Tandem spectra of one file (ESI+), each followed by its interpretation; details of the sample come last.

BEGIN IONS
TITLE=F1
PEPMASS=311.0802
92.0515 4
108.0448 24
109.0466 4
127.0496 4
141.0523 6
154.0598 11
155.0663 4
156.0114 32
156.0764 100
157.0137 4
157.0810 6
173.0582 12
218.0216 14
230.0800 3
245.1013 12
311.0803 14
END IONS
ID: [M+H]+ of C12H14N4O4S, probably Sulfadimethoxine, COc1cc(NS(=O)(=O)c2ccc(N)cc2)nc(OC)n1. Likely class: Benzene and substituted derivatives. RT 4.3 min.
Structure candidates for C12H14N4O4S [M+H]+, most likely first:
- Sulfadimethoxine, COc1cc(NS(=O)(=O)c2ccc(N)cc2)nc(OC)n1 0.79
- sulphamoprine, COc1cc(OC)nc(NS(=O)(=O)c2ccc(N)cc2)n1 0.09
- Sulfadoxine, COc1ncnc(NS(=O)(=O)c2ccc(N)cc2)c1OC 0.05
- none of these 0.07
Peak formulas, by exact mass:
- 311.0803 C12H15N4O4S+ precursor
- 245.1013 C12H13N4O2+ (loss of H2O2S)
- 156.0764 C6H10N3O2+ (*Nc1cc(OC)nc(OC)n1)
- 156.0114 C6H6NO2S+ (*S(=O)(=O)c1ccc(N)cc1)
- 154.0598 C6H8N3O2+ (*Nc1cc(OC)nc(OC)n1)
- 127.0496 C5H7N2O2+
- 108.0448 C6H6NO+

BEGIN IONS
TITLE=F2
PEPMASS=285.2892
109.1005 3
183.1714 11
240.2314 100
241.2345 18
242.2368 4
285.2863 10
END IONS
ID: [M+H]+ of C17H36N2O; probably N-[3-(Dimethylamino)propyl]dodecanamide, CCCCCCCCCCCC(=O)NCCCN(C)C or a near isomer. Likely class: Fatty Acyls. RT 6.0 min.
Structure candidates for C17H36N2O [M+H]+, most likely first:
- N-[3-(Dimethylamino)propyl]dodecanamide, CCCCCCCCCCCC(=O)NCCCN(C)C 0.90
- none of these 0.10
Peak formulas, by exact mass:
- 240.2314 C15H30NO+ (loss of C2H7N)

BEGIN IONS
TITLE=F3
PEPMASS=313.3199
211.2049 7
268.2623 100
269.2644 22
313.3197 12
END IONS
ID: [M+H]+ of C19H40N2O; probably N-[3-(dimethylamino)propyl]tetradecanamide, CCCCCCCCCCCCCC(=O)NCCCN(C)C or a near isomer. Likely class: Fatty Acyls. RT 6.8 min.
Structure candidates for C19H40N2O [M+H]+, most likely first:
- N-[3-(dimethylamino)propyl]tetradecanamide, CCCCCCCCCCCCCC(=O)NCCCN(C)C 0.81
- none of these 0.19
Peak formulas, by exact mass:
- 313.3197 C19H41N2O+ precursor
- 268.2623 C17H34NO+ (loss of C2H7N)
- 211.2049 C14H27O+

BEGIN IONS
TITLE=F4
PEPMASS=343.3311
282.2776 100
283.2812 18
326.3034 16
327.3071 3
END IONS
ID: Likely formula C20H42N2O2 ([M+H]+, ion C20H43N2O2+). RT 7.3 min.
Structure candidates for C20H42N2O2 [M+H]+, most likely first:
- N-[2-(2-hydroxyethylamino)ethyl]hexadecanamide, CCCCCCCCCCCCCCCC(=O)NCCNCCO 0.30
- CCCCCCCCCCCCCCCC(=O)N(CCN)CCO (in silico) 0.09
- none of these 0.61
Peak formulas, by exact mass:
- 326.3034 C20H40NO2+ (loss of NH3)
- 282.2776 C18H36NO+ (loss of C2H7NO)

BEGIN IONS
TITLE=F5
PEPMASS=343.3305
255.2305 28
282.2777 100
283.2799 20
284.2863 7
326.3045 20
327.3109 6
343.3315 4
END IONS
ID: Likely formula C20H42N2O2 ([M+H]+, ion C20H43N2O2+). RT 7.4 min.
Structure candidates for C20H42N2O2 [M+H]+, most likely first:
- N-[2-(2-hydroxyethylamino)ethyl]hexadecanamide, CCCCCCCCCCCCCCCC(=O)NCCNCCO 0.30
- CCCCCCCCCCCCCCCC(=O)N(CCN)CCO (in silico) 0.09
- none of these 0.61
Peak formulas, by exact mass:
- 343.3315 C20H43N2O2+ precursor
- 326.3045 C20H40NO2+ (loss of NH3)
- 282.2777 C18H36NO+ (loss of C2H7NO)
- 255.2305 C16H31O2+ (loss of C4H12N2)

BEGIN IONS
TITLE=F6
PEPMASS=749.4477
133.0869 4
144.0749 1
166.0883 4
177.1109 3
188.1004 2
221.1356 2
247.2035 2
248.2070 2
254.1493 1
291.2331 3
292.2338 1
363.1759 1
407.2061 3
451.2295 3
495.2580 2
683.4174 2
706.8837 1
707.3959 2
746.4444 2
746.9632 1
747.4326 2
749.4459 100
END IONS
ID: Losses from the precursor: C3H6 to 707.3959. Small ions: 144.0749 C5H10N3O2+. Formula: undetermined. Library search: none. RT 7.8 min.

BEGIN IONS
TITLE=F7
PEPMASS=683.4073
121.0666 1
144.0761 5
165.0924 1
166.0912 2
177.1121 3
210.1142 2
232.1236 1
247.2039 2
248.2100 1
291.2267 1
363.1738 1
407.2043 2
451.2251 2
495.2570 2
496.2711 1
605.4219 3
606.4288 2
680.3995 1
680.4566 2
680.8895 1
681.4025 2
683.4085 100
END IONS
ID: Ion formula probably C42H55N2O6+. Another ion of the same compound would help confirm this. RT 7.9 min.
Peak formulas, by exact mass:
- 496.2711 C29H38NO6+
- 495.2570 C33H35O4+
- 407.2043 C29H27O2+
- 291.2267 C14H31N2O4+
- 210.1142 C11H16NO3+
- 165.0924 C10H13O2+
- 121.0666 C8H9O+

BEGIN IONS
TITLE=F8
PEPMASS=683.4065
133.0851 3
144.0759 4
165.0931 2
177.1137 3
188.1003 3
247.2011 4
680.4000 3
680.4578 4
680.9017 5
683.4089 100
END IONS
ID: Ion formula probably C42H55N2O6+. Another ion of the same compound would help confirm this. RT 7.9 min.

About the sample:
Organism listed for the study: Homo sapiens
Mass spectrometer: maXis
Health: no asthma
Material: child mattress dust
Study: Mattress Dust
Keywords: asthma
